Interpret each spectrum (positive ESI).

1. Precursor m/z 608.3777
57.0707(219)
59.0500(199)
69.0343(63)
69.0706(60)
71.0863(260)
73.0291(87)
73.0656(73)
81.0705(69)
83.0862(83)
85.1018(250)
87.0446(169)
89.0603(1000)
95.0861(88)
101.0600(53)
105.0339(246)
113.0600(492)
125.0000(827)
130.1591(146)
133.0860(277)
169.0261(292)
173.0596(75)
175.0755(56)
Small ions: 130.1591 C8H20N+, 113.0600 C6H9O2+, 101.0600 C5H9O2+, 95.0861 C7H11+, 89.0603 C4H9O2+, 87.0446 C4H7O2+, 85.1018 C6H13+, 83.0862 C6H11+, 81.0705 C6H9+, 73.0656 C4H9O+, 73.0291 C3H5O2+, 71.0863 C5H11+, 69.0706 C5H9+, 69.0343 C4H5O+, 59.0500 C3H7O+, 57.0707 C4H9+. Eluted at 1497 s.

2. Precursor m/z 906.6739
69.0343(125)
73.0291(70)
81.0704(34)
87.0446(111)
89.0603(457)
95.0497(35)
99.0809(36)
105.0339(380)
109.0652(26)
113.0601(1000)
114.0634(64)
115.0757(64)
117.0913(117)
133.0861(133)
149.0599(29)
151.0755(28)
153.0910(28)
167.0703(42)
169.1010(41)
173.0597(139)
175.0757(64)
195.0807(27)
Small ions: 117.0913 C6H13O2+, 115.0757 C6H11O2+, 113.0601 C6H9O2+, 89.0603 C4H9O2+, 87.0446 C4H7O2+, 73.0291 C3H5O2+, 69.0343 C4H5O+. Eluted at 1498 s.

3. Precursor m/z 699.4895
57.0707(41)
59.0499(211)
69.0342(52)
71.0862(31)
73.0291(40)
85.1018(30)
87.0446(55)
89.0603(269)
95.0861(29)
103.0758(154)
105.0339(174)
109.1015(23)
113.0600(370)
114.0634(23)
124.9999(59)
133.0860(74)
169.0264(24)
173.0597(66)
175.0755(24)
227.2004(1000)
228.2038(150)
Small ions: 113.0600 C6H9O2+, 103.0758 C5H11O2+, 89.0603 C4H9O2+, 87.0446 C4H7O2+, 69.0342 C4H5O+, 59.0499 C3H7O+. Eluted at 1498 s.

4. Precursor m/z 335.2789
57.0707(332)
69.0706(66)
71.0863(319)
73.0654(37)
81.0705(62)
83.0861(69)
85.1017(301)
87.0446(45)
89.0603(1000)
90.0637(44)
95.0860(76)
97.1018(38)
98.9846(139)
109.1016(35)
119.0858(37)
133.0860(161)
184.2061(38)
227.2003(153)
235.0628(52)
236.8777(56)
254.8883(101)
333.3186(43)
Small ions: 95.0860 C7H11+, 89.0603 C4H9O2+, 85.1017 C6H13+, 83.0861 C6H11+, 81.0705 C6H9+, 71.0863 C5H11+, 69.0706 C5H9+, 57.0707 C4H9+. Eluted at 1498 s.

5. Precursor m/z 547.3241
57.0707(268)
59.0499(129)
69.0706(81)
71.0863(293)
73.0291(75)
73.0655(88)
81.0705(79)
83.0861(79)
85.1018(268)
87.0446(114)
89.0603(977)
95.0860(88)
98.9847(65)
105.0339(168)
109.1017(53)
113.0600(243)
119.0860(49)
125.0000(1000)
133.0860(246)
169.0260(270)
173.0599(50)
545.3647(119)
Small ions: 113.0600 C6H9O2+, 109.1017 C8H13+, 95.0860 C7H11+, 89.0603 C4H9O2+, 87.0446 C4H7O2+, 85.1018 C6H13+, 83.0861 C6H11+, 81.0705 C6H9+, 73.0655 C4H9O+, 73.0291 C3H5O2+, 71.0863 C5H11+, 69.0706 C5H9+, 59.0499 C3H7O+, 57.0707 C4H9+. Eluted at 1498 s.

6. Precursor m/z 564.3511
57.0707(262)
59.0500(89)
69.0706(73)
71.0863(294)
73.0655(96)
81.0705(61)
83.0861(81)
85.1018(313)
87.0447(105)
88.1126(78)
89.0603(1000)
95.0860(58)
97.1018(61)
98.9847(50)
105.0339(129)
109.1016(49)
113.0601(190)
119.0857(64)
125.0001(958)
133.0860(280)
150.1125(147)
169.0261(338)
Small ions: 150.1125 C6H16NO3+, 119.0857 C9H11+, 113.0601 C6H9O2+, 97.1018 C7H13+, 95.0860 C7H11+, 89.0603 C4H9O2+, 88.1126 C5H14N+, 87.0447 C4H7O2+, 85.1018 C6H13+, 83.0861 C6H11+, 81.0705 C6H9+, 73.0655 C4H9O+, 71.0863 C5H11+, 69.0706 C5H9+, 59.0500 C3H7O+, 57.0707 C4H9+. Eluted at 1498 s.

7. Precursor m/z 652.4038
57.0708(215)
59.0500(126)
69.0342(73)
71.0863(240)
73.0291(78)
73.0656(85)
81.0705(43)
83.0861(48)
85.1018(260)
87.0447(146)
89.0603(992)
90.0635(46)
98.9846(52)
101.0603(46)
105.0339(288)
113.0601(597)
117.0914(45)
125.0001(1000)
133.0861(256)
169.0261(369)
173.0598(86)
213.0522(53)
Small ions: 113.0601 C6H9O2+, 89.0603 C4H9O2+, 87.0447 C4H7O2+, 85.1018 C6H13+, 73.0656 C4H9O+, 73.0291 C3H5O2+, 71.0863 C5H11+, 69.0342 C4H5O+, 59.0500 C3H7O+, 57.0708 C4H9+. Eluted at 1499 s.

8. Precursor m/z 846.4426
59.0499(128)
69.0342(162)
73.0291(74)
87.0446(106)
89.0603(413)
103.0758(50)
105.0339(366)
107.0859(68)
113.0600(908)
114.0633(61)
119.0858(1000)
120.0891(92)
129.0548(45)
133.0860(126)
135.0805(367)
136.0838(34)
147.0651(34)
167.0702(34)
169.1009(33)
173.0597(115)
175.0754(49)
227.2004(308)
Small ions: 119.0858 C9H11+, 113.0600 C6H9O2+, 107.0859 C8H11+, 89.0603 C4H9O2+, 87.0446 C4H7O2+, 73.0291 C3H5O2+, 69.0342 C4H5O+, 59.0499 C3H7O+. Eluted at 1499 s.

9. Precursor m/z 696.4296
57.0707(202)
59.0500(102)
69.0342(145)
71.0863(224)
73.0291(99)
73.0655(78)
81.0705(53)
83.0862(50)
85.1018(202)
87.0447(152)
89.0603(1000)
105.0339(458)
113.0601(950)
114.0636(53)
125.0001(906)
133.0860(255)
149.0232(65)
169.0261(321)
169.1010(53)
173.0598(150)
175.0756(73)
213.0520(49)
Small ions: 113.0601 C6H9O2+, 89.0603 C4H9O2+, 87.0447 C4H7O2+, 85.1018 C6H13+, 83.0862 C6H11+, 81.0705 C6H9+, 73.0655 C4H9O+, 73.0291 C3H5O2+, 71.0863 C5H11+, 69.0342 C4H5O+, 59.0500 C3H7O+, 57.0707 C4H9+. Eluted at 1499 s.

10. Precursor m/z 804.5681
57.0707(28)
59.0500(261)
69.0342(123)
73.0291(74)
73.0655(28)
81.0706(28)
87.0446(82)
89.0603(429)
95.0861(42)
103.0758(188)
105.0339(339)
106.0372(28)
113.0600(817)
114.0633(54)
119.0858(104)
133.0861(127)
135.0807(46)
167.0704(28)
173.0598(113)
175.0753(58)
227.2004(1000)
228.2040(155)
Small ions: 119.0858 C9H11+, 113.0600 C6H9O2+, 103.0758 C5H11O2+, 89.0603 C4H9O2+, 87.0446 C4H7O2+, 73.0291 C3H5O2+, 69.0342 C4H5O+, 59.0500 C3H7O+. Eluted at 1499 s.

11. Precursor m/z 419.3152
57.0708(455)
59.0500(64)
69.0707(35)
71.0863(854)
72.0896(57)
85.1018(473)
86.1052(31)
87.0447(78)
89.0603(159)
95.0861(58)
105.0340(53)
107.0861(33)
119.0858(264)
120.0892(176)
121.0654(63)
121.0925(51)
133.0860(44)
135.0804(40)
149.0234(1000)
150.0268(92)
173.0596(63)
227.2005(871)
Small ions: 121.0654 C8H9O+, 119.0858 C9H11+, 95.0861 C7H11+, 89.0603 C4H9O2+, 87.0447 C4H7O2+, 85.1018 C6H13+, 71.0863 C5H11+, 59.0500 C3H7O+, 57.0708 C4H9+. Eluted at 1499 s.

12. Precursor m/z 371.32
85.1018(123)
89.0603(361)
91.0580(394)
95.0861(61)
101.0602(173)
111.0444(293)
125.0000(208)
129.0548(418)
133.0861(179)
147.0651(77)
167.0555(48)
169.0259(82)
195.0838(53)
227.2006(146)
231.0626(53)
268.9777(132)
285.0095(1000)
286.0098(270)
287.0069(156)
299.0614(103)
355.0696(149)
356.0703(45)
Likely siloxane background ion. Eluted at 1499 s.

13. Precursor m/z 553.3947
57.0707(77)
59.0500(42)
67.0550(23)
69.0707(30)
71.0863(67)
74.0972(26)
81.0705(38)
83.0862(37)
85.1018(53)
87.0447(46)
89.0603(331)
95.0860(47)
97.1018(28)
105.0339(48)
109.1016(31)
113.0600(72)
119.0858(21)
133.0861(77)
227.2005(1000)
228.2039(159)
Small ions: 113.0600 C6H9O2+, 89.0603 C4H9O2+, 85.1018 C6H13+, 71.0863 C5H11+, 57.0707 C4H9+. Eluted at 1500 s.

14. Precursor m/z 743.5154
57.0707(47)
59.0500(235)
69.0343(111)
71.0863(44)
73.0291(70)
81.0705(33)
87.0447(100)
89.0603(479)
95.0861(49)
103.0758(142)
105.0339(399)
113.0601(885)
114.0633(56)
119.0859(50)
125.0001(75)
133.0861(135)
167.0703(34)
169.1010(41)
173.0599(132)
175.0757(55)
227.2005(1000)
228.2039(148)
Small ions: 119.0859 C9H11+, 113.0601 C6H9O2+, 103.0758 C5H11O2+, 89.0603 C4H9O2+, 87.0447 C4H7O2+, 73.0291 C3H5O2+, 69.0343 C4H5O+, 59.0500 C3H7O+. Eluted at 1500 s.

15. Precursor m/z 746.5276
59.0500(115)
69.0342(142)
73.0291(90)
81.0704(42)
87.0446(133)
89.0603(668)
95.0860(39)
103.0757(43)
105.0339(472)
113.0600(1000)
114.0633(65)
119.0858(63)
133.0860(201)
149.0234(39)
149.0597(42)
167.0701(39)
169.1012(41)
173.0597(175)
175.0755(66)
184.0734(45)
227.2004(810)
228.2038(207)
Small ions: 119.0858 C9H11+, 113.0600 C6H9O2+, 89.0603 C4H9O2+, 87.0446 C4H7O2+, 73.0291 C3H5O2+, 69.0342 C4H5O+, 59.0500 C3H7O+. Eluted at 1500 s.

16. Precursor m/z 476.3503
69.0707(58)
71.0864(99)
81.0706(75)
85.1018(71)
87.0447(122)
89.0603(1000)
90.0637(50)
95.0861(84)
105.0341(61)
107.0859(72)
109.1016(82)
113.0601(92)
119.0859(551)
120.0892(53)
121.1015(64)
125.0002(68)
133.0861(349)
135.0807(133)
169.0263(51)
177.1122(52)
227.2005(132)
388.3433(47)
Small ions: 121.1015 C9H13+, 119.0859 C9H11+, 113.0601 C6H9O2+, 109.1016 C8H13+, 107.0859 C8H11+, 95.0861 C7H11+, 89.0603 C4H9O2+, 87.0447 C4H7O2+, 85.1018 C6H13+, 81.0706 C6H9+, 71.0864 C5H11+, 69.0707 C5H9+. Eluted at 1500 s.

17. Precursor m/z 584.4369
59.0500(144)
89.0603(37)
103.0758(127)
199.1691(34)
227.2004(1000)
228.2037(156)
Small ions: 103.0758 C5H11O2+, 59.0500 C3H7O+. Eluted at 1502 s.

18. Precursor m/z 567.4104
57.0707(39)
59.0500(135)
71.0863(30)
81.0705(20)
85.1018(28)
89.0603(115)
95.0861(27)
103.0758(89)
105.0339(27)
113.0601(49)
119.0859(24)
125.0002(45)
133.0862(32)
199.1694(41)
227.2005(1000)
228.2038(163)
Small ions: 103.0758 C5H11O2+, 89.0603 C4H9O2+, 59.0500 C3H7O+. Eluted at 1502 s.

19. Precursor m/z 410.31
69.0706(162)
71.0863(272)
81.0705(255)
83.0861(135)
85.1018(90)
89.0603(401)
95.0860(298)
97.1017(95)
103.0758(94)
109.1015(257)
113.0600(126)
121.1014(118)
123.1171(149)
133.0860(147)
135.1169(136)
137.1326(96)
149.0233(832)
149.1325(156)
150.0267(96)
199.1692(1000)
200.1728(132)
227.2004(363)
Small ions: 149.1325 C11H17+, 137.1326 C10H17+, 135.1169 C10H15+, 123.1171 C9H15+, 121.1014 C9H13+, 113.0600 C6H9O2+, 109.1015 C8H13+, 103.0758 C5H11O2+, 97.1017 C7H13+, 95.0860 C7H11+, 89.0603 C4H9O2+, 85.1018 C6H13+, 83.0861 C6H11+, 81.0705 C6H9+, 71.0863 C5H11+, 69.0706 C5H9+. Eluted at 1503 s.

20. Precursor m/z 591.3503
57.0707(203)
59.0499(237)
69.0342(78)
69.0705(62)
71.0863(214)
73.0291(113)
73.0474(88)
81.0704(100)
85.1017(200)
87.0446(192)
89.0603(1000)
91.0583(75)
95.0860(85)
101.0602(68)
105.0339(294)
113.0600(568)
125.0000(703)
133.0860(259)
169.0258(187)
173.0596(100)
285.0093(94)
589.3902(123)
Small ions: 113.0600 C6H9O2+, 101.0602 C5H9O2+, 95.0860 C7H11+, 89.0603 C4H9O2+, 87.0446 C4H7O2+, 85.1017 C6H13+, 81.0704 C6H9+, 73.0291 C3H5O2+, 71.0863 C5H11+, 69.0705 C5H9+, 69.0342 C4H5O+, 59.0499 C3H7O+, 57.0707 C4H9+. Eluted at 1503 s.

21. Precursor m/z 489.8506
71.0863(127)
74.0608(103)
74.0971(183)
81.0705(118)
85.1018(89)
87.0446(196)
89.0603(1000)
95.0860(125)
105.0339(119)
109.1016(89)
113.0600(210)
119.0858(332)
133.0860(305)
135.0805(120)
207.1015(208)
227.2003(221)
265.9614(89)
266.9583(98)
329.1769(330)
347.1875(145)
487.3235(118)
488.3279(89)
Small ions: 119.0858 C9H11+, 113.0600 C6H9O2+, 109.1016 C8H13+, 95.0860 C7H11+, 89.0603 C4H9O2+, 87.0446 C4H7O2+, 85.1018 C6H13+, 81.0705 C6H9+, 74.0971 C4H12N+, 74.0608 C3H8NO+, 71.0863 C5H11+. Eluted at 1504 s.

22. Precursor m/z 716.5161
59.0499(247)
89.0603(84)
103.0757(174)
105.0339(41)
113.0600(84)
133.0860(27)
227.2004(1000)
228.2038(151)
Small ions: 113.0600 C6H9O2+, 103.0757 C5H11O2+, 89.0603 C4H9O2+, 59.0499 C3H7O+. Eluted at 1505 s.

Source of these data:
Sample origin: Theonella swinhoei
Instrument: Q Exactive
Preparation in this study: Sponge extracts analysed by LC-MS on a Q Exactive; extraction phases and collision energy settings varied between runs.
Study: Theonella swinhoei (white chemotype)
